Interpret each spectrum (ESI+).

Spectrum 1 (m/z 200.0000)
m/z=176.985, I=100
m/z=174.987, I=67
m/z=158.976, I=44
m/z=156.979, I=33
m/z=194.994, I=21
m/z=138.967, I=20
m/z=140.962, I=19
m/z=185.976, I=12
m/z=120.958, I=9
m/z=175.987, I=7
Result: Reads as inorganic or metal-containing ion. tR 3.5 min.

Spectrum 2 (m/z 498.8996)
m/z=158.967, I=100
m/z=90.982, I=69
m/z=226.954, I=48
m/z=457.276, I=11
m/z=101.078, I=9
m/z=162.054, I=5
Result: Reads as salt cluster ion (C7H3O10F6Na6+). tR 11.9 min.

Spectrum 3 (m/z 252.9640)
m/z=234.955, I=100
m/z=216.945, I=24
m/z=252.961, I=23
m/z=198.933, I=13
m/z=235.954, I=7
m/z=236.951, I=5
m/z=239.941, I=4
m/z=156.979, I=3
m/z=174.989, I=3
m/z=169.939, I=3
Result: Reads as inorganic or metal-containing ion. tR 2.8 min.

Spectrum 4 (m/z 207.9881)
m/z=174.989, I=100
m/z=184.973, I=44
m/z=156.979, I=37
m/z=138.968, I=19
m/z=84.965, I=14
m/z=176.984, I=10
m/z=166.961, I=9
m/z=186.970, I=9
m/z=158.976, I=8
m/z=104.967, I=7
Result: Reads as inorganic or metal-containing ion. tR 3.2 min.

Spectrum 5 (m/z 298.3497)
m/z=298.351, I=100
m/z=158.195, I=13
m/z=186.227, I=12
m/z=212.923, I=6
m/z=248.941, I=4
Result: Ion formula probably C20H44N+. tR 6.8 min.

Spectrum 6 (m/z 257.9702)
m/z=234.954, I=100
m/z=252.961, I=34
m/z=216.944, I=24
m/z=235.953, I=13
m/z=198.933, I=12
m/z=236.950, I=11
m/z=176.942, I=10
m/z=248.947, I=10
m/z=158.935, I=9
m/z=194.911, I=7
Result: Reads as inorganic or metal-containing ion. tR 3.0 min.

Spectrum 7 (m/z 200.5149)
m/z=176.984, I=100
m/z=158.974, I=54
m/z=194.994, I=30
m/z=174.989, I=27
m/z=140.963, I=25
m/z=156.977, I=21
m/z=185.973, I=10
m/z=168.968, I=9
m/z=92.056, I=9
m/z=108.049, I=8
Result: Reads as inorganic or metal-containing ion. tR 3.5 min.

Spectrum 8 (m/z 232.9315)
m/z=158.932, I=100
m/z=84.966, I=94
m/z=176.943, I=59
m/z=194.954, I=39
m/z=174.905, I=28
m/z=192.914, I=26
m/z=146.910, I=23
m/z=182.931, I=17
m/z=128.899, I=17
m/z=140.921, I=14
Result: Reads as inorganic or metal-containing ion. tR 12.5 min.

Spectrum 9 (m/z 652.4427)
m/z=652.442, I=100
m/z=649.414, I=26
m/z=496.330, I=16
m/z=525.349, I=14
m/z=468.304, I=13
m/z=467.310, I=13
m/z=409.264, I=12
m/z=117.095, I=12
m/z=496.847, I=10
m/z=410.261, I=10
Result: No formula scored well. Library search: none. tR 10.3 min.

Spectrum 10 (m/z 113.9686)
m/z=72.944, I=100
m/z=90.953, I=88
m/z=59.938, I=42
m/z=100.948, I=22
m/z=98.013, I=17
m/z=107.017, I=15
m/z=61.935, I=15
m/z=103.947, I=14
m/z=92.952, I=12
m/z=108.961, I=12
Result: Reads as inorganic or metal-containing ion. tR 12.4 min.

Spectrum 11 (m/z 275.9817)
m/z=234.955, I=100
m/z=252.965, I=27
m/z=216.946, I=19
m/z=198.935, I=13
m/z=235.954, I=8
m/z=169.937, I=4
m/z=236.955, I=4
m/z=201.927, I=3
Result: Reads as inorganic or metal-containing ion. tR 2.5 min.

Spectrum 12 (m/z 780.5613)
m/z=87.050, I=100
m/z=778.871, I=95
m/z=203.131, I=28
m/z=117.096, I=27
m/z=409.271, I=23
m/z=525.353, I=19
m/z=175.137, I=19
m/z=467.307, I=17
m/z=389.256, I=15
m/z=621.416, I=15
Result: Composition C44H79NO8P+; not identified further. This scan alone may not settle the call. tR 9.8 min.

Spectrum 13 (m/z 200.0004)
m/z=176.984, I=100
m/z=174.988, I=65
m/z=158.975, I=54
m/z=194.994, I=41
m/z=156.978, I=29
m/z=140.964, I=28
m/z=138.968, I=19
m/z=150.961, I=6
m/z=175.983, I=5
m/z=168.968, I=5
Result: Reads as inorganic or metal-containing ion. tR 2.8 min.

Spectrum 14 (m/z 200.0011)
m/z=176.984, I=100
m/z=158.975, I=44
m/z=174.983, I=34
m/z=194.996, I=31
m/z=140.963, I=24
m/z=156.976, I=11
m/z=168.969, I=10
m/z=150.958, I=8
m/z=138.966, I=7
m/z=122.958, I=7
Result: Reads as inorganic or metal-containing ion. tR 4.9 min.

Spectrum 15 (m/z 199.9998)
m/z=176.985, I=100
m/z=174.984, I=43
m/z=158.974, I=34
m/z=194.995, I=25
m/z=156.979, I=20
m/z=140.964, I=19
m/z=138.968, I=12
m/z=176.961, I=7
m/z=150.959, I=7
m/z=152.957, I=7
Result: Reads as inorganic or metal-containing ion. tR 2.2 min.

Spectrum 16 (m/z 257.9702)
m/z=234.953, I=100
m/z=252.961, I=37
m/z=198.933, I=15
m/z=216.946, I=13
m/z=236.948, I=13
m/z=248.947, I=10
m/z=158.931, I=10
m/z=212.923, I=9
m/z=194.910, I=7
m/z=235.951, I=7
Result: Reads as inorganic or metal-containing ion. tR 2.5 min.

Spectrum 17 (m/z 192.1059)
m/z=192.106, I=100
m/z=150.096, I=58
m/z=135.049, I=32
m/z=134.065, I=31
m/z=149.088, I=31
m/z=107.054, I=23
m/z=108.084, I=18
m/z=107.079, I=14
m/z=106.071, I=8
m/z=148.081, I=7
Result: Losses from the precursor: C2H2O to 150.096. Candidate ion formulas, none certain: C8H18NO2S+ 0.84. Top candidate: [M+H]+ of C8H17NO2S. If C8H18NO2S+: fragment formulas: 150.096 C6H16NOS+, 148.081 C6H14NOS+, 135.049 C5H11O2S+, 134.065 C5H12NOS+, 107.054 C4H11OS+, 106.071 C4H12NS+. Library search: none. tR 3.1 min.

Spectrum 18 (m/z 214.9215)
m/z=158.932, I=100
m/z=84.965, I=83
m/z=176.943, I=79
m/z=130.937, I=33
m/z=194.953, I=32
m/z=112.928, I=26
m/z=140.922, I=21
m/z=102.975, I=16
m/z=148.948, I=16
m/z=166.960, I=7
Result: Reads as inorganic or metal-containing ion. tR 12.5 min.

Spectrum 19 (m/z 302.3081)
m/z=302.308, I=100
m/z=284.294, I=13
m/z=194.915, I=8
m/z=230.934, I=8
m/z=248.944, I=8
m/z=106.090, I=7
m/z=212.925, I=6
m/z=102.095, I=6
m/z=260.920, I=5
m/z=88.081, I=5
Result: Ion formula probably C18H40NO2+. tR 6.1 min.

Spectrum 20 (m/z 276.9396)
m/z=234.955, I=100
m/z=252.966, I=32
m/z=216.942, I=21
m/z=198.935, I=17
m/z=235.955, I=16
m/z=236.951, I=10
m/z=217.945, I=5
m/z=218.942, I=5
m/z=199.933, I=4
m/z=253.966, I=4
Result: Reads as inorganic or metal-containing ion. tR 3.8 min.

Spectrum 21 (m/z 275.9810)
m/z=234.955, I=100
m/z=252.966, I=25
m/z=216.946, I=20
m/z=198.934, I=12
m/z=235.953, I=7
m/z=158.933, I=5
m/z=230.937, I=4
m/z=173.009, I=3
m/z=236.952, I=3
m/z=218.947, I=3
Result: Reads as inorganic or metal-containing ion. tR 4.3 min.

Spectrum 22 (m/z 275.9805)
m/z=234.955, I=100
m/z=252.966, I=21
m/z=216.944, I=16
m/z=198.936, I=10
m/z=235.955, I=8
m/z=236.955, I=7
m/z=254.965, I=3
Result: Reads as inorganic or metal-containing ion. tR 3.6 min.

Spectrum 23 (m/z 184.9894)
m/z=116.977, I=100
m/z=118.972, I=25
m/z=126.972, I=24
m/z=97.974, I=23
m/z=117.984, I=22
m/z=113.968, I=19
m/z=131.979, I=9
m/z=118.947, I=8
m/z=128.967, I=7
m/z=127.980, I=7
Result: Reads as inorganic or metal-containing ion. tR 12.4 min.

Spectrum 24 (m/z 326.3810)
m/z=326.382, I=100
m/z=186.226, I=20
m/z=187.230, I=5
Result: Composition C22H48N+; not identified further. This scan alone may not settle the call. tR 7.3 min.

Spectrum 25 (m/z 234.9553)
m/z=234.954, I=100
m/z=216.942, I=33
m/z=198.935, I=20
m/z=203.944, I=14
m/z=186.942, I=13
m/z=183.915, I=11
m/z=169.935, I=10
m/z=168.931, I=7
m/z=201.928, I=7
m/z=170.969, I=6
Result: Reads as inorganic or metal-containing ion. tR 2.7 min.

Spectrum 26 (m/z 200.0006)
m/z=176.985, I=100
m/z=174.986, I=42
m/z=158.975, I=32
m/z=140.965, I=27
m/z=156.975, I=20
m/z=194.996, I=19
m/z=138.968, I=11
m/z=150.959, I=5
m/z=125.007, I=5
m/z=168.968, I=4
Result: Reads as inorganic or metal-containing ion. tR 3.9 min.

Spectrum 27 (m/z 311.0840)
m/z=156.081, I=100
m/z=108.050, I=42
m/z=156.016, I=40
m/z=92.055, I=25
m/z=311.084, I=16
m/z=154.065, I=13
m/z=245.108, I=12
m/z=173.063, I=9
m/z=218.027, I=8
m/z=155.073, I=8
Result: Likely Sulfadimethoxine, COc1cc(NS(=O)(=O)c2ccc(N)cc2)nc(OC)n1 (C12H14N4O4S, [M+H]+). tR 4.2 min.
Assigned peaks: m/z 311.084 C12H15N4O4S+ (precursor); m/z 156.081 C11H10N+ loss of CH5N3O4S; m/z 108.050 C3H10NOS+
Candidates for C12H14N4O4S [M+H]+, with the chance of each: Sulfadimethoxine, COc1cc(NS(=O)(=O)c2ccc(N)cc2)nc(OC)n1 (77%); sulphamoprine, COc1cc(OC)nc(NS(=O)(=O)c2ccc(N)cc2)n1 (9%); Sulfadoxine, COc1ncnc(NS(=O)(=O)c2ccc(N)cc2)c1OC (5%); other (9%)

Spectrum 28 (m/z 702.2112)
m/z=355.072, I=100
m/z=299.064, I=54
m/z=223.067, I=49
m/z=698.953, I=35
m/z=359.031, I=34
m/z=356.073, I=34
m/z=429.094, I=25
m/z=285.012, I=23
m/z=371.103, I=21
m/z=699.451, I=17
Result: Reads as siloxane background ion. tR 9.5 min.

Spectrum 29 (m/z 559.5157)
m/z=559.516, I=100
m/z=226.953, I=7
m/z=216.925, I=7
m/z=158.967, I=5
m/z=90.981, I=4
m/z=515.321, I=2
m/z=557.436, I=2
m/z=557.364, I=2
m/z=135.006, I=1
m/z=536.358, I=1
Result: Reads as inorganic or metal-containing ion. tR 11.5 min.

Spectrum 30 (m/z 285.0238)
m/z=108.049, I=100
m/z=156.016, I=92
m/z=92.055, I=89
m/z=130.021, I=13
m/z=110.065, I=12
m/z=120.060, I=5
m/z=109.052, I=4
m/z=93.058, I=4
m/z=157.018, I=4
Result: Likely Sulfachloropyridazine, Nc1ccc(S(=O)(=O)Nc2ccc(Cl)nn2)cc1 (C10H9ClN4O2S, [M+H]+). Much of the strong signal is not assigned to this ion. tR 3.5 min.

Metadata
MS platform: impact
Sample metadata: method: LC-MS C18 positive ESI, maXis Impact; run type: blank
